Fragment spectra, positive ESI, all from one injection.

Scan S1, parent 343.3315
255.2299 6 = C16H31O2+ (C4H12N2 lost)
282.2788 100 = C18H36NO+ (C2H7NO lost)
283.2834 18
284.2805 3
326.3046 21 = C20H40NO2+ (NH3 lost)
327.3132 5
343.3344 6 = C20H43N2O2+ precursor
Call: Likely formula C20H42N2O2 ([M+H]+, ion C20H43N2O2+). Confidence 0.99. Elutes at 453 s.
Candidates for C20H42N2O2 [M+H]+, with the chance of each: N-[2-(2-hydroxyethylamino)ethyl]hexadecanamide, CCCCCCCCCCCCCCCC(=O)NCCNCCO 0.30; CCCCCCCCCCCCCCCC(=O)N(CCN)CCO (in silico) 0.09; other 0.61

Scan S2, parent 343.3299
254.2442 4
255.2313 44 = C16H31O2+ (C4H12N2 lost)
256.2348 8
282.2785 100 = C18H36NO+ (C2H7NO lost)
283.2779 22
284.2818 4
326.3033 12 = C20H40NO2+ (NH3 lost)
343.3321 6 = C20H43N2O2+ precursor
Call: Likely formula C20H42N2O2 ([M+H]+, ion C20H43N2O2+). Confidence 0.98. Elutes at 456 s.
Candidates for C20H42N2O2 [M+H]+, with the chance of each: N-[2-(2-hydroxyethylamino)ethyl]hexadecanamide, CCCCCCCCCCCCCCCC(=O)NCCNCCO 0.30; CCCCCCCCCCCCCCCC(=O)N(CCN)CCO (in silico) 0.09; other 0.61

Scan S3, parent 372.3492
283.2634 100 = C18H35O2+ (C4H11NO lost)
284.2664 24
285.2708 3
310.3103 23 = C20H40NO+ (C2H6O2 lost)
311.3138 8
313.2737 3
354.3374 2
372.3472 15 = C22H46NO3+ precursor
Call: Likely formula C22H45NO3 ([M+H]+, ion C22H46NO3+). Confidence 0.82. Elutes at 498 s.
Candidates for C22H46NO3 [M]+, with the chance of each: 2-hexadecanoyloxyethyl-(2-hydroxyethyl)-dimethylazanium, CCCCCCCCCCCCCCCC(=O)OCC[N+](C)(C)CCO 0.11; other 0.89

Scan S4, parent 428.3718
309.2780 100 = C20H37O2+
310.2816 21
311.2842 4
428.3707 13 = C25H50NO4+ precursor
Call: Tentatively CCCCCCCCC=CCCCCCCCC(=O)OCC[N+](C)(CCO)CCO or a related isomer (C25H50NO4, [M]+). Confidence 0.59. Elutes at 499 s.
Candidates for C25H50NO4 [M]+, with the chance of each: CCCCCCCCC=CCCCCCCCC(=O)OCC[N+](C)(CCO)CCO 0.59; other 0.41

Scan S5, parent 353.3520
141.1032 1
309.3237 2 = C20H41N2+ (C2H4O lost)
310.3323 1
324.3252 23 = C21H42NO+ (CH3N lost)
325.3262 2
338.3394 3
339.3415 1
351.3314 1
353.3517 100 = C22H45N2O+ precursor
Call: Likely formula C22H44N2O ([M+H]+, ion C22H45N2O+). Confidence 0.78. Elutes at 510 s.
Candidates, with the chance of each: 2-(2-heptadecyl-4,5-dihydroimidazol-1-yl)ethanol, CCCCCCCCCCCCCCCCCC1=NCCN1CCO as [M+H]+ 0.43; CCCCCCCCCCCCCCCC1=NCC[N+]1(CC)CCO as [M]+ 0.04; other 0.53

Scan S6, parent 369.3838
324.3264 100 = C21H42NO+ (C2H7N lost)
325.3290 20
326.3312 2
369.3832 18 = C23H49N2O+ precursor
Call: Likely Stearamidopropyl dimethylamine, CCCCCCCCCCCCCCCCCC(=O)NCCCN(C)C or a close isomer (C23H48N2O, [M+H]+). Likely class: Fatty Acyls. Confidence 0.80. Elutes at 513 s.
Candidates for C23H48N2O [M+H]+, with the chance of each: Stearamidopropyl dimethylamine, CCCCCCCCCCCCCCCCCC(=O)NCCCN(C)C 0.80; other 0.20

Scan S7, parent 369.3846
324.3268 100 = C21H42NO+ (C2H7N lost)
325.3288 19
369.3838 16 = C23H49N2O+ precursor
Call: Likely Stearamidopropyl dimethylamine, CCCCCCCCCCCCCCCCCC(=O)NCCCN(C)C or a close isomer (C23H48N2O, [M+H]+). Likely class: Fatty Acyls. Confidence 0.80. Elutes at 516 s.
Candidates for C23H48N2O [M+H]+, with the chance of each: Stearamidopropyl dimethylamine, CCCCCCCCCCCCCCCCCC(=O)NCCCN(C)C 0.80; other 0.20

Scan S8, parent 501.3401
301.1628 17 = C13H26NaO6+
302.1671 4
303.1736 1
379.1628 1
397.1674 1
415.1809 2
421.1963 1
439.2067 1
501.3398 100 = C25H50NaO8+ precursor
Call: Likely formula C25H50O8 ([M+Na]+, ion C25H50NaO8+). Confidence 0.73. Elutes at 520 s.
Candidates for C25H50O8 [M+Na]+, with the chance of each: CCCCCCCCCCCC(=O)OCCOCCOCCOCCOCCOCCOC 0.27; other 0.73

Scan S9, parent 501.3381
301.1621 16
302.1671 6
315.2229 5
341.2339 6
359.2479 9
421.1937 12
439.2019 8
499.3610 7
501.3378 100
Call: Tentative composition C25H50NaO8+. This scan alone may not settle the call. Elutes at 522 s.

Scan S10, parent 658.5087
131.0731 6
133.0871 100
161.1181 8 = C8H17O3+
175.0946 8 = C8H15O4+
177.1128 59
178.1166 7
183.2110 16 = C13H27+
221.1395 17 = C10H21O5+
227.2358 11 = C15H31O+
265.1629 11 = C12H25O6+
271.2643 13 = C17H35O2+
315.2887 12 = C19H39O3+
316.2923 7
415.2556 10 = C18H39O10+
459.2789 15 = C20H43O11+
641.4793 17 = C33H69O11+ (NH3 lost)
642.4903 6
658.5068 15 = C33H72NO11+ precursor
Call: Tentatively C13-Alcohol-10-ethoxylate, CCCCCCCCCCCCCOCCOCCOCCOCCOCCOCCOCCOCCOCCOCCO or a related isomer (C33H68O11, [M+NH4]+). Likely class: Organooxygen compounds. Confidence 0.52. Elutes at 539 s.
Candidates for C33H68O11 [M+NH4]+, with the chance of each: C13-Alcohol-10-ethoxylate, CCCCCCCCCCCCCOCCOCCOCCOCCOCCOCCOCCOCCOCCOCCO 0.41; CC(C)CCCCCCCCCCOCCOCCOCCOCCOCCOCCOCCOCCOCCOCCO 0.04; other 0.55

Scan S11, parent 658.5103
113.1337 7 = C8H17+
117.0931 10
131.0699 7 = C6H11O3+
133.0874 90
134.0891 18
177.1132 100
178.1173 12
183.2104 33 = C13H27+
221.1387 28 = C10H21O5+
227.2370 13 = C15H31O+
271.2647 17 = C17H35O2+
309.1889 8 = C14H29O7+
315.2885 12 = C19H39O3+
459.2809 13 = C20H43O11+
460.2829 9
641.4839 37 = C33H69O11+ (NH3 lost)
642.4834 13 = C32H68NO11+ (CH4 lost)
658.5089 27 = C33H72NO11+ precursor
Call: Tentatively C13-Alcohol-10-ethoxylate, CCCCCCCCCCCCCOCCOCCOCCOCCOCCOCCOCCOCCOCCOCCO or a related isomer (C33H68O11, [M+NH4]+). Likely class: Organooxygen compounds. Confidence 0.52. Elutes at 542 s.
Candidates for C33H68O11 [M+NH4]+, with the chance of each: C13-Alcohol-10-ethoxylate, CCCCCCCCCCCCCOCCOCCOCCOCCOCCOCCOCCOCCOCCOCCO 0.41; CC(C)CCCCCCCCCCOCCOCCOCCOCCOCCOCCOCCOCCOCCOCCO 0.04; other 0.55

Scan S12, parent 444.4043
311.2947 100 = C20H39O2+
312.2976 22
313.3047 5
401.1008 4
444.4039 11 = C26H54NO4+ precursor
Call: Tentative composition C26H54NO4+. Confidence 0.68. Elutes at 566 s.
Candidates for C26H54NO4 [M]+, with the chance of each: CCCCCCCCCCCCCCCCCC(=O)OCC[N+](C)(C)CCOCCO (in silico) 0.11; other 0.89

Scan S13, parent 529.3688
301.1616 22 = C15H25O6+
302.1627 5
527.3525 14
529.3679 100 = C29H53O8+ precursor
Call: Likely formula C29H52O8 ([M+H]+, ion C29H53O8+). This scan alone may not settle the call. Confidence 0.71. Elutes at 575 s.
Candidates for C29H52O8 [M+H]+, with the chance of each: [3-hexanoyloxy-2,2-bis(hexanoyloxymethyl)propyl] hexanoate, CCCCCC(=O)OCC(COC(=O)CCCCC)(COC(=O)CCCCC)COC(=O)CCCCC 0.33; other 0.67

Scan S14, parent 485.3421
257.1353 18 = C20H17+
258.1404 2
483.3208 3
485.3416 100 = C34H45O2+ precursor
Call: Tentative composition C34H45O2+. Confidence 0.53. Elutes at 576 s.
Candidates for C34H44O2 [M+H]+, with the chance of each: 1-[4-(2-phenylphenyl)phenyl]ethyl tetradecanoate, CCCCCCCCCCCCCC(=O)OC(C)c1ccc(-c2ccccc2-c2ccccc2)cc1 0.33; other 0.67

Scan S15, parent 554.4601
133.0856 100
134.0890 10
141.1621 11 = C10H21+
155.1797 8 = C11H23+
177.1117 62
178.1158 8
195.1230 9 = C8H19O5+
211.2413 18 = C15H31+
221.1387 15
239.1479 10 = C10H23O6+
283.1723 12
299.2902 9
309.1929 7
327.1989 39 = C14H31O8+
328.2034 13
343.3195 8
537.4314 18 = C29H61O8+ (NH3 lost)
538.4360 10 = C28H60NO8+ (CH4 lost)
Call: Tentatively CCCCCCCCCCCCCCCOCCOCCOCCOCCOCCOCCOCCO or a related isomer (C29H60O8, [M+NH4]+). Likely class: Organooxygen compounds. Confidence 0.54. Elutes at 603 s.
Candidates for C29H60O8 [M+NH4]+, with the chance of each: CCCCCCCCCCCCCCCOCCOCCOCCOCCOCCOCCOCCO 0.54; other 0.46

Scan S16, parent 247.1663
107.0604 10 = C6H7N2+
124.0878 100 = C6H10N3+
125.0911 5
148.0871 41 = C8H10N3+ (C4H9N3 lost)
165.1135 11 = C8H13N4+ (C4H6N2 lost)
189.1118 4
206.1391 2
Call: Tentative composition C12H19N6+. Confidence 0.74. Elutes at 854 s.

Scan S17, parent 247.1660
107.0608 9 = C6H7N2+
108.0654 2
124.0880 100 = C6H10N3+
125.0897 7
148.0869 32 = C8H10N3+ (C4H9N3 lost)
149.0908 3
165.1134 12 = C8H13N4+ (C4H6N2 lost)
189.1137 5 = C10H13N4+ (C2H6N2 lost)
Call: Tentative composition C12H19N6+. Confidence 0.74. Elutes at 856 s.

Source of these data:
Organism listed for the study: Homo sapiens
Mass spectrometer: maXis
Health: no asthma
Material: child mattress dust
Study: Mattress Dust
Tags: asthma
Accession: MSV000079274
